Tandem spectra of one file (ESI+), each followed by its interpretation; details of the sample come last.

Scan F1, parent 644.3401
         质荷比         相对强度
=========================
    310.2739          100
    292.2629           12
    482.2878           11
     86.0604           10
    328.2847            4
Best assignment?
Losses from the precursor: C6H10O5 to 482.2878. Low-mass fragments fit 86.0604 C4H8NO+. Ranked ion formulas (unconfirmed): C28H55NO13P+ 0.41; C33H51NNaO10+ 0.24. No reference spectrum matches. RT 717 s.

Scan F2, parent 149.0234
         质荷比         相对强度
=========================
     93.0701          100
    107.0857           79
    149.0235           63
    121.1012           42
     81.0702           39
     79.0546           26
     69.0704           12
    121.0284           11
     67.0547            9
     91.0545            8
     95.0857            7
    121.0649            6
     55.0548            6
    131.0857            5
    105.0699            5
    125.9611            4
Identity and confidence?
Ion formula probably C8H5O3+. The call may need more than this one scan. Much of the strong signal is not assigned to this ion. RT 718 s.

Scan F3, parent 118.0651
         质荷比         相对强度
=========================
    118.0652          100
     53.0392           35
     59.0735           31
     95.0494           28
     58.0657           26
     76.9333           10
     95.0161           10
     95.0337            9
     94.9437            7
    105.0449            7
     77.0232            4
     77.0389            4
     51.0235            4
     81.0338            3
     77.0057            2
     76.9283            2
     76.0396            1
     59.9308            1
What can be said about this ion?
Composition C8H8N+; not identified further. RT 719 s.

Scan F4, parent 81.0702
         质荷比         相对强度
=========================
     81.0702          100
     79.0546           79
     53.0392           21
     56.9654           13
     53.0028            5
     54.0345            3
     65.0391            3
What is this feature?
Composition C6H9+; not identified further. Possibly formed in the source. RT 720 s.

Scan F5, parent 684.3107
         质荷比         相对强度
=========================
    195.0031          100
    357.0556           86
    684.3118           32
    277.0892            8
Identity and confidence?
Ranked ion formulas (unconfirmed): C31H52NNaO12P+ 0.22. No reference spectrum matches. RT 723 s.

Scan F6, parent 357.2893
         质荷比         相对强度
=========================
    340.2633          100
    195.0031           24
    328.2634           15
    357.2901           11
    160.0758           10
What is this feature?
[M+H]+ of C23H36N2O; a weak lead is CCCCCCCCCCC=CCNCCc1c[nH]c2ccc(O)cc12 or something close to it. (p = 0.61). RT 724 s.
Peaks: m/z 357.2901 C23H37N2O+ precursor; m/z 340.2633 C23H34NO+; m/z 328.2634 C22H34NO+; m/z 160.0758 C10H10NO+
Ranked candidates for C23H36N2O [M+H]+: CCCCCCCCCCC=CCNCCc1c[nH]c2ccc(O)cc12: 0.27; CCCCCCCCCCCCC1NCCc2c1[nH]c1ccc(O)cc21 (in silico): 0.03; not listed: 0.70

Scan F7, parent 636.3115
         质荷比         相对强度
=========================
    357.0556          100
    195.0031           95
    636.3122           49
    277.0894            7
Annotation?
Ranked ion formulas (unconfirmed): C27H52NNaO12P+ 0.25; C33H51NO7PS+ 0.09. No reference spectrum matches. RT 725 s.

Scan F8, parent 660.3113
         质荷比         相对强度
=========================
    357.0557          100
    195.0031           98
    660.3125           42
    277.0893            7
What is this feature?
Ranked ion formulas (unconfirmed): C29H52NNaO12P+ 0.24. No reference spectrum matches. RT 726 s.

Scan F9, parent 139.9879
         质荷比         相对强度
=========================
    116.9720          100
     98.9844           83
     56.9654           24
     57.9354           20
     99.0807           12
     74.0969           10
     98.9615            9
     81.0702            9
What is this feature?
Reads as inorganic or metal-containing ion. (p = 0.80). RT 727 s.

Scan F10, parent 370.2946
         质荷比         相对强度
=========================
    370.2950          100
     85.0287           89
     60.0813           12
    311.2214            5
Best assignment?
Ion C21H40NO4+, likely [M]+ of C21H40NO4; structure open. Likely class: Fatty Acyls. (p = 0.89). RT 728 s.
Peaks: m/z 370.2950 C21H40NO4+ precursor; m/z 311.2214 C18H31O4+; m/z 85.0287 C4H5O2+; m/z 60.0813 C3H10N+

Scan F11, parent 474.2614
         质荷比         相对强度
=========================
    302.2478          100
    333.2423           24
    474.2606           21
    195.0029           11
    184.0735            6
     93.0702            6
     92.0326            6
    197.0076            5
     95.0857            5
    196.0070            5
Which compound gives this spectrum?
Ion formula probably C23H41NO7P+. (p = 0.58). RT 729 s.
Peaks: m/z 474.2606 C23H41NO7P+ precursor; m/z 333.2423 C21H33O3+; m/z 302.2478 C20H32NO+; m/z 184.0735 C5H15NO4P+; m/z 95.0857 C7H11+; m/z 93.0702 C7H9+

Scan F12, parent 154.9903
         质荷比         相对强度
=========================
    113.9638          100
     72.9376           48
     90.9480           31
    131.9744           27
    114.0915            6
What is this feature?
Reads as inorganic or metal-containing ion. (p = 0.80). RT 732 s.

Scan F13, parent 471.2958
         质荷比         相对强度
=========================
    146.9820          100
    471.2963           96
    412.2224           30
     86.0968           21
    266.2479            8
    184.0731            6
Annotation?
Losses from the precursor: C3H9N to 412.2224. Low-mass fragments fit 86.0968 C5H12N+. Formula: undetermined. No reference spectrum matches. RT 733 s.

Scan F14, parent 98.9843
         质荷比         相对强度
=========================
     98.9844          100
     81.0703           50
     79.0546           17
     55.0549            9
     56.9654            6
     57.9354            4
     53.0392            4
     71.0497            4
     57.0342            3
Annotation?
Formula: undetermined. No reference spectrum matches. RT 733 s.

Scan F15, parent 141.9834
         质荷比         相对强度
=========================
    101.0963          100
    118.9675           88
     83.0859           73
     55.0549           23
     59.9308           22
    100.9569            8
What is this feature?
Reads as inorganic or metal-containing ion. (p = 0.80). RT 736 s.

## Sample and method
Organism: Caenorhabditis elegans
MS platform: Q Exactive HF
Sample metadata: strain: N2 (wild type); material: worm body (endo-metabolome); genotype: wild type; method: positive mode, MS2 top10
Data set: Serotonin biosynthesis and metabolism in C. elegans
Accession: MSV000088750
